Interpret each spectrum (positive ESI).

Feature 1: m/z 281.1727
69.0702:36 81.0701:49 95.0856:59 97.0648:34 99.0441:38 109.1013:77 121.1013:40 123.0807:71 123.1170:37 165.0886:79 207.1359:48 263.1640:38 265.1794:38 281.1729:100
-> Likely formula C14H26O4 ([M+Na]+, ion C14H26NaO4+). Another ion of the same compound would help confirm this. (p = 0.74). Observed at 4.1 min.
Annotated peaks: 69.0702 C5H9+ | 81.0701 C6H9+ | 95.0856 C7H11+ | 97.0648 C6H9O+ | 99.0441 C5H7O2+ | 109.1013 C8H13+ | 121.1013 C9H13+ | 123.1170 C9H15+ | 165.0886 C8H14NaO2+ | 207.1359 C11H20NaO2+ (C3H6O2 lost) | 281.1729 precursor

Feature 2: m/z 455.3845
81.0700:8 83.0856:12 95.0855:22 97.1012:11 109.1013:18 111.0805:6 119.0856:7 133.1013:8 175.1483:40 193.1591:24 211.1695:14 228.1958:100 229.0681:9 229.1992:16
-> Best ion formula, uncertain: C26H51N2O4+. (p = 0.61). Observed at 4.1 min.
Annotated peaks: 81.0700 C6H9+ | 83.0856 C6H11+ | 95.0855 C7H11+ | 97.1012 C7H13+ | 109.1013 C8H13+ | 111.0805 C7H11O+ | 119.0856 C9H11+ | 133.1013 C10H13+ | 175.1483 C13H19+ | 193.1591 C13H21O+ | 211.1695 C13H23O2+ | 228.1958 C13H26NO2+

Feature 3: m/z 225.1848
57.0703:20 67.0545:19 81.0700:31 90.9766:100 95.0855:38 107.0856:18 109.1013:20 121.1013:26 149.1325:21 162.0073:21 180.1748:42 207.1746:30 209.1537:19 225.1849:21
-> The ion is C14H25O2+. (p = 0.99). Observed at 4.1 min.
Annotated peaks: 57.0703 C4H9+ | 67.0545 C5H7+ | 81.0700 C6H9+ | 95.0855 C7H11+ | 107.0856 C8H11+ | 109.1013 C8H13+ | 121.1013 C9H13+ | 149.1325 C11H17+ (C3H8O2 lost) | 207.1746 C14H23O+ (H2O lost) | 209.1537 C13H21O2+ (CH4 lost) | 225.1849 precursor

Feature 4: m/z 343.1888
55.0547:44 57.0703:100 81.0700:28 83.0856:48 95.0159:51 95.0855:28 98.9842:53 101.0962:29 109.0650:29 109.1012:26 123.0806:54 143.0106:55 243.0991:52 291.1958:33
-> [M+H]+ of C14H31O7P; a weak lead is bis(2-butoxyethyl) 2-hydroxyethyl phosphate, CCCCOCCOP(=O)(OCCO)OCCOCCCC or something close to it. (p = 0.51). Observed at 4.1 min.
Annotated peaks: 55.0547 C4H7+ | 57.0703 C4H9+ | 81.0700 C6H9+ | 83.0856 C6H11+ | 95.0855 C7H11+ | 98.9842 H4O4P+ | 101.0962 C6H13O+ | 109.0650 C7H9O+ | 109.1012 C8H13+ | 143.0106 C2H8O5P+ | 243.0991 C8H20O6P+
Structure candidates for C14H31O7P [M+H]+, most likely first: bis(2-butoxyethyl) 2-hydroxyethyl phosphate, CCCCOCCOP(=O)(OCCO)OCCOCCCC: 0.37 | CCCCOCCOCCOP(=O)(O)OCCOCCCC (in silico): 0.04 | none of these: 0.59

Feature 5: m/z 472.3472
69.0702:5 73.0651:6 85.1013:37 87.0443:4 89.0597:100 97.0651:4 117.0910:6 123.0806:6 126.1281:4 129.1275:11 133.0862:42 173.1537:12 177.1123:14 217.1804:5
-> Tentatively CCCCCCOCCOCCOCCOCCOCCOCCOCCOCCO (C22H46O9, [M+NH4]+). (p = 0.57). Observed at 4.1 min.
Annotated peaks: 69.0702 C5H9+ | 73.0651 C4H9O+ | 85.1013 C6H13+ | 87.0443 C4H7O2+ | 89.0597 C4H9O2+ | 97.0651 C6H9O+ | 117.0910 C6H13O2+ | 129.1275 C8H17O+ | 133.0862 C6H13O3+ | 173.1537 C10H21O2+ | 177.1123 C8H17O4+ | 217.1804 C12H25O3+
Structure candidates for C22H46O9 [M+NH4]+, most likely first: CCCCCCOCCOCCOCCOCCOCCOCCOCCOCCO: 0.57 | CCC(C)CCOCCOCCOCCOCCOCCOCCOCCOCCO: 0.08 | none of these: 0.35

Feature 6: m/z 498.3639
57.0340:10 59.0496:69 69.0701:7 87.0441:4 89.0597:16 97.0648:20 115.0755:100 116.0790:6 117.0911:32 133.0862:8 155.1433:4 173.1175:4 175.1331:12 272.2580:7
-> Likely formula C24H48O9 ([M+NH4]+, ion C24H52NO9+). Likely class: Organooxygen compounds. (p = 0.84). Observed at 4.1 min.
Annotated peaks: 57.0340 C3H5O+ | 59.0496 C3H7O+ | 69.0701 C5H9+ | 89.0597 C4H9O2+ | 97.0648 C6H9O+ | 115.0755 C6H11O2+ | 117.0911 C6H13O2+ | 133.0862 C6H13O3+ | 155.1433 C10H19O+ | 175.1331 C9H19O3+ | 272.2580 C16H34NO2+

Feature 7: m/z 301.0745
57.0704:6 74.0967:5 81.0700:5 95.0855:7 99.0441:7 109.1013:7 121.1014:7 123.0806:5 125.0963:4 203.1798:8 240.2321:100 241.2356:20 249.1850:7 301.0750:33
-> Low-mass fragments fit 121.1014 C9H13+, 109.1013 C8H13+, 99.0441 C5H7O2+, 95.0855 C7H11+, 57.0704 C4H9+. No formula scored well. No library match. Observed at 4.2 min.

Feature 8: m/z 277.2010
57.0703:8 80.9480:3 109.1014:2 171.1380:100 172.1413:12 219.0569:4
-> Tentatively 2-[2-(2-hydroxyethoxy)ethoxy]ethyl octanoate, CCCCCCCC(=O)OCCOCCOCCO (C14H28O5, [M+H]+). Likely class: Fatty Acyls. (p = 0.63). Observed at 4.3 min.
Annotated peaks: 57.0703 C4H9+ | 171.1380 C10H19O2+
Structure candidates for C14H28O5 [M+H]+, most likely first: 2-[2-(2-hydroxyethoxy)ethoxy]ethyl octanoate, CCCCCCCC(=O)OCCOCCOCCO: 0.63 | none of these: 0.37

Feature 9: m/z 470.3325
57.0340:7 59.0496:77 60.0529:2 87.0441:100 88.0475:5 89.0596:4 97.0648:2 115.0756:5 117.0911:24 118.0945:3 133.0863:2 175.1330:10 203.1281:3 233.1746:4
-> Best ion formula, uncertain: C22H48NO9+. (p = 0.72). Observed at 4.3 min.
Annotated peaks: 57.0340 C3H5O+ | 59.0496 C3H7O+ | 87.0441 C4H7O2+ | 115.0756 C6H11O2+ | 117.0911 C6H13O2+ | 175.1330 C9H19O3+

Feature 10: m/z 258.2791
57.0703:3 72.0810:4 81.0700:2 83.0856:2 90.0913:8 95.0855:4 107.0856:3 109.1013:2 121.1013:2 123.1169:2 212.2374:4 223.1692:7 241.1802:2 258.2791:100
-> Likely formula C16H36NO ([M]+, ion C16H36NO+). (p = 0.76). Observed at 4.3 min.
Annotated peaks: 57.0703 C4H9+ | 72.0810 C4H10N+ | 81.0700 C6H9+ | 83.0856 C6H11+ | 90.0913 C4H12NO+ | 95.0855 C7H11+ | 109.1013 C8H13+ | 123.1169 C9H15+ | 212.2374 C14H30N+ (C2H6O lost) | 258.2791 precursor
Structure candidates for C16H36NO [M]+, most likely first: dodecyl-(2-hydroxyethyl)-dimethylazanium, CCCCCCCCCCCC[N+](C)(C)CCO: 0.50 | none of these: 0.50

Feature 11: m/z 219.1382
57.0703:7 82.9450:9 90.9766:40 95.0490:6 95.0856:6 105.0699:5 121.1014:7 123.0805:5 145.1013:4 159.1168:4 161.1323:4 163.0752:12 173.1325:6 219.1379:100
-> The ion is C14H19O2+. (p = 0.98). Observed at 4.3 min.
Annotated peaks: 57.0703 C4H9+ | 95.0490 C6H7O+ | 95.0856 C7H11+ | 105.0699 C8H9+ | 121.1014 C9H13+ (C5H6O2 lost) | 145.1013 C11H13+ (C3H6O2 lost) | 159.1168 C12H15+ (C2H4O2 lost) | 161.1323 C12H17+ (C2H2O2 lost) | 163.0752 C10H11O2+ (C4H8 lost) | 173.1325 C13H17+ (CH2O2 lost) | 219.1379 precursor

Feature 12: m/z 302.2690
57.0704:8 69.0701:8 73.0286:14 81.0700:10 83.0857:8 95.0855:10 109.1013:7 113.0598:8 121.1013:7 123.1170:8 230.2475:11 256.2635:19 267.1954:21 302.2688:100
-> Best ion formula, uncertain: C17H36NO3+. (p = 0.79). Observed at 4.4 min.
Annotated peaks: 57.0704 C4H9+ | 69.0701 C5H9+ | 73.0286 C3H5O2+ | 81.0700 C6H9+ | 83.0857 C6H11+ | 95.0855 C7H11+ | 109.1013 C8H13+ | 113.0598 C6H9O2+ | 121.1013 C9H13+ | 123.1170 C9H15+ | 230.2475 C14H32NO+ (C3H4O2 lost) | 256.2635 C16H34NO+ (CH2O2 lost) | 302.2688 precursor

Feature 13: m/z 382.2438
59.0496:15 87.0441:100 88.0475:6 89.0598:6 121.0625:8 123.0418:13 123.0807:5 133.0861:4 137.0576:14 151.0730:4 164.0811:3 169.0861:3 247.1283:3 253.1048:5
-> Low-mass fragments fit 89.0598 C4H9O2+, 87.0441 C4H7O2+, 59.0496 C3H7O+. Tentative formulas, best first: C17H36NO8+ 0.11. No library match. Observed at 4.4 min.

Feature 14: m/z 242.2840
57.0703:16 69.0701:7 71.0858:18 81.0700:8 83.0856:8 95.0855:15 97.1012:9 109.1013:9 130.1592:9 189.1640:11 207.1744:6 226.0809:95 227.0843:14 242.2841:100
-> Best ion formula, uncertain: C16H36N+. Observed at 4.4 min.

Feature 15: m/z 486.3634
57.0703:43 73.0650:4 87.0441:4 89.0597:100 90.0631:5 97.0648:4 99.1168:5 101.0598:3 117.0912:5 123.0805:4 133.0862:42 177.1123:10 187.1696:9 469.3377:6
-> Tentatively CCCCCCCOCCOCCOCCOCCOCCOCCOCCOCCO (C23H48O9, [M+NH4]+). (p = 0.52). Observed at 4.4 min.
Annotated peaks: 57.0703 C4H9+ | 73.0650 C4H9O+ | 87.0441 C4H7O2+ | 89.0597 C4H9O2+ | 99.1168 C7H15+ | 117.0912 C6H13O2+ | 133.0862 C6H13O3+ | 177.1123 C8H17O4+ | 187.1696 C11H23O2+ | 469.3377 C23H49O9+ (NH3 lost)
Structure candidates for C23H48O9 [M+NH4]+, most likely first: CCCCCCCOCCOCCOCCOCCOCCOCCOCCOCCO: 0.52 | CCC(C)CCCOCCOCCOCCOCCOCCOCCOCCOCCO: 0.03 | none of these: 0.45

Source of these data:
Sample: blank injection
